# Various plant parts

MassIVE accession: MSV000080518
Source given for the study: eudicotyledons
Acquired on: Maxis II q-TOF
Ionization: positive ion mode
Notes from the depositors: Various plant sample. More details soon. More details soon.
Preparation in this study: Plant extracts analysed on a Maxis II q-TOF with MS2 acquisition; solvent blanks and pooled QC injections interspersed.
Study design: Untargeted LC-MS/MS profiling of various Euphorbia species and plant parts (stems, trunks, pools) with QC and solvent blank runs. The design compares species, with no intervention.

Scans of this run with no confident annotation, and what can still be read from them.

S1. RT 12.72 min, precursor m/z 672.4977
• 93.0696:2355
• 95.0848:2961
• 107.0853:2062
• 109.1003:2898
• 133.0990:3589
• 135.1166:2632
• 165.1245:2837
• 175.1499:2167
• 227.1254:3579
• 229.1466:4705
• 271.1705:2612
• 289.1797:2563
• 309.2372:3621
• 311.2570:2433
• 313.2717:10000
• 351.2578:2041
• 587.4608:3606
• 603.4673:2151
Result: Tentative composition C37H70NO9+. Confidence 0.57.
Peaks:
313.2717 C19H37O3+
311.2570 C19H35O3+
289.1797 C18H25O3+
229.1466 C15H19NO+•
109.1003 C8H13+
107.0853 C8H11+
95.0848 C7H11+
93.0696 C7H9+

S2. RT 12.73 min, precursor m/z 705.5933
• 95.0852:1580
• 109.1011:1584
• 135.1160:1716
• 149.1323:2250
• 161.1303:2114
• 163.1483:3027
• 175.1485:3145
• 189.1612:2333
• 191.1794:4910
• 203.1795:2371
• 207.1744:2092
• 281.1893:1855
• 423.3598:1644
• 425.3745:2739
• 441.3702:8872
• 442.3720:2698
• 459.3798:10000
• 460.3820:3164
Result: Fragments with one fitting formula: 163.1483 C12H19+, 149.1323 C11H17+, 109.1011 C8H13+, 95.0852 C7H11+.

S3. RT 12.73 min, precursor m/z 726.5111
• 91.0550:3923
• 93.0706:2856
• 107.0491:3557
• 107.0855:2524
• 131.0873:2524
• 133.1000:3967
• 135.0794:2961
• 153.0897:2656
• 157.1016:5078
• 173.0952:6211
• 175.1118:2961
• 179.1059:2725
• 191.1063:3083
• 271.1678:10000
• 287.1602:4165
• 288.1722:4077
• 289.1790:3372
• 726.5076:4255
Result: Fragments with one fitting formula: 157.1016 C12H13+, 107.0855 C8H11+, 107.0491 C7H7O+.

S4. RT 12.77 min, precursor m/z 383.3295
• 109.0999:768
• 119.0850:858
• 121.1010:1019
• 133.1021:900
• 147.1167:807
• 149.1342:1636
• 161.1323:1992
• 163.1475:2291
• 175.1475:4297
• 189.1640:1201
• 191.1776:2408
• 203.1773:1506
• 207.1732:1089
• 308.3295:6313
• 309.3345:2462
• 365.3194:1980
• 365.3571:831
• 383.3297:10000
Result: Ion formula C27H43O+; adduct and structure open. A better scan would help confirm this.

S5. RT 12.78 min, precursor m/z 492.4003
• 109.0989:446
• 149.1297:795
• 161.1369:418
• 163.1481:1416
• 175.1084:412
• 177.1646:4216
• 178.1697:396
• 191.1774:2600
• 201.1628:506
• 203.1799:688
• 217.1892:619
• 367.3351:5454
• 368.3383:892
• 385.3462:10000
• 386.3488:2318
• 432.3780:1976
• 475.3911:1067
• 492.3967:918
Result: Likely formula C30H50O4 ([M+NH4]+, ion C30H54NO4+). A better scan would help confirm this. Confidence 0.84.
Peaks:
385.3462 C27H45O+ (loss of C3H9NO3)
367.3351 C27H43+ (loss of C3H11NO4)
203.1799 C15H23+
201.1628 C15H21+
163.1481 C12H19+

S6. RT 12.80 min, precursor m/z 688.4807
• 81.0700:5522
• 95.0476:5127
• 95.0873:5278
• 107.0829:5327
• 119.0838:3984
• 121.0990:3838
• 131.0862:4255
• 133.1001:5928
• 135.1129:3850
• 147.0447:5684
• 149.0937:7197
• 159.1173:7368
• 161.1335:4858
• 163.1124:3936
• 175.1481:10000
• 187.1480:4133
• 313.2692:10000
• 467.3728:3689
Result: Fragments with one fitting formula: 81.0700 C6H9+.

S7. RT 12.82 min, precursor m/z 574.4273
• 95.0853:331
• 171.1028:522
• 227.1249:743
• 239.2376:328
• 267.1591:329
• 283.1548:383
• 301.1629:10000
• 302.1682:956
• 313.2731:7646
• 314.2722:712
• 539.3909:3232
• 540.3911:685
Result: Tentative composition C31H60NO8+.
Peaks:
540.3911 C30H54NO7+ (loss of CH6O)
539.3909 C31H55O7+ (loss of H2O + NH3)
313.2731 C19H37O3+
301.1629 C15H25O6+

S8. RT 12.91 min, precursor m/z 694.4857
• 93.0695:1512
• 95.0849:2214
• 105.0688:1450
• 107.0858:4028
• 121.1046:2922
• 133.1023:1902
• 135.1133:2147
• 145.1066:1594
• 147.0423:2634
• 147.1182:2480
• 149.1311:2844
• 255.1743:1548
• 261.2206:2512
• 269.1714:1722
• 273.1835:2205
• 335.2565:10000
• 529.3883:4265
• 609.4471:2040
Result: Fragments with one fitting formula: 107.0858 C8H11+, 105.0688 C8H9+, 95.0849 C7H11+, 93.0695 C7H9+.
